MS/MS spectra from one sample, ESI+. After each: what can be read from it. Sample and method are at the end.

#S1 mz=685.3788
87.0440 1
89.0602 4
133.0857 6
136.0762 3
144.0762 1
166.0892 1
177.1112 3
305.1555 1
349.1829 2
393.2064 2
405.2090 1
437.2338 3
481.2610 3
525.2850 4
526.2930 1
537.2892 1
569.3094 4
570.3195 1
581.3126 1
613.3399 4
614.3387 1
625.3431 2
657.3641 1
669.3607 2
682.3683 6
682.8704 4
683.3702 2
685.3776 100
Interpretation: By mass alone: 136.0762 C8H10NO+, 89.0602 C4H9O2+, 87.0440 C4H7O2+. Elutes at 4.3 min.

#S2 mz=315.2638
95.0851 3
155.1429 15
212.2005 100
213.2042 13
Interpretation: [M+H]+ of C17H34N2O3; best candidate, uncertain: 2-[3-(decanoylamino)propyl-dimethylazaniumyl]acetate, CCCCCCCCCC(=O)NCCC[N+](C)(C)CC(=O)[O-]. Elutes at 4.7 min.
Structure candidates for C17H34N2O3 [M+H]+, most likely first: 2-[3-(decanoylamino)propyl-dimethylazaniumyl]acetate, CCCCCCCCCC(=O)NCCC[N+](C)(C)CC(=O)[O-], p=0.53; none of these, p=0.47
Peak formulas, by exact mass: 212.2005: C13H26NO+; 155.1429: C10H19O+

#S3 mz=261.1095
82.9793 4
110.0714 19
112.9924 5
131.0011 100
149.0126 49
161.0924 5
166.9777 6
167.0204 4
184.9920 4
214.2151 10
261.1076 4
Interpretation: Probably not a sample metabolite as such: calcium adduct ion, CaC7H22N2O4Na+. Elutes at 4.8 min.

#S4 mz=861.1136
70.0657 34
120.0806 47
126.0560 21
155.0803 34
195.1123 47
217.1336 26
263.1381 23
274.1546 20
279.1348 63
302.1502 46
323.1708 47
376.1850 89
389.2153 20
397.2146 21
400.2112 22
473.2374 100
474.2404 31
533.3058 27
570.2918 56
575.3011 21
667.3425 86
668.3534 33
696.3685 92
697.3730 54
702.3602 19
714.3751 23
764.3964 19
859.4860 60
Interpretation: By mass alone: 70.0657 C4H8N+. Elutes at 4.5 min.

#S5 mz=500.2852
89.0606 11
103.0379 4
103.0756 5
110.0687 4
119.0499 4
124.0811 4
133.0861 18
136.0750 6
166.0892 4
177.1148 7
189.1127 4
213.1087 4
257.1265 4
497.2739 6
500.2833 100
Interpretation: By mass alone: 133.0861 C6H13O3+, 103.0756 C5H11O2+. Elutes at 4.6 min.

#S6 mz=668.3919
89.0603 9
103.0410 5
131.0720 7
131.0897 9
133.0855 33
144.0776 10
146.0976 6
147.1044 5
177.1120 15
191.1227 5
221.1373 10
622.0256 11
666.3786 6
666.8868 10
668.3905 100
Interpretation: By mass alone: 144.0776 C5H10N3O2+, 89.0603 C4H9O2+. Elutes at 5.1 min.

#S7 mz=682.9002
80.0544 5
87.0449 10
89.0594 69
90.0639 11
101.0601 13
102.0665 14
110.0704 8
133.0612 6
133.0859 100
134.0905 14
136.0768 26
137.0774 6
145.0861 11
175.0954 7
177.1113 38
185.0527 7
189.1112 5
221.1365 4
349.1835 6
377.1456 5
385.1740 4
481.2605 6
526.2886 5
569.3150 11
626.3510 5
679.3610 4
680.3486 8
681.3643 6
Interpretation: By mass alone: 145.0861 C7H13O3+, 133.0859 C6H13O3+, 102.0665 C3H8N3O+, 101.0601 C5H9O2+. Elutes at 4.3 min.

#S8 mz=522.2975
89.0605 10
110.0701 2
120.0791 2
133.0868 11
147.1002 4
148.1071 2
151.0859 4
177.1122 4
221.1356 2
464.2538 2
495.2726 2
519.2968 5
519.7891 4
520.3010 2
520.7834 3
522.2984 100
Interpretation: By mass alone: 133.0868 C6H13O3+, 89.0605 C4H9O2+. Elutes at 4.7 min.

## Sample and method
Organism: Homo sapiens
Acquired on: maXis
Material: saliva
Time: time point 6
Extract: methanol
Project: SEED - Saliva Metabolomics
Tags: SEED, Saliva
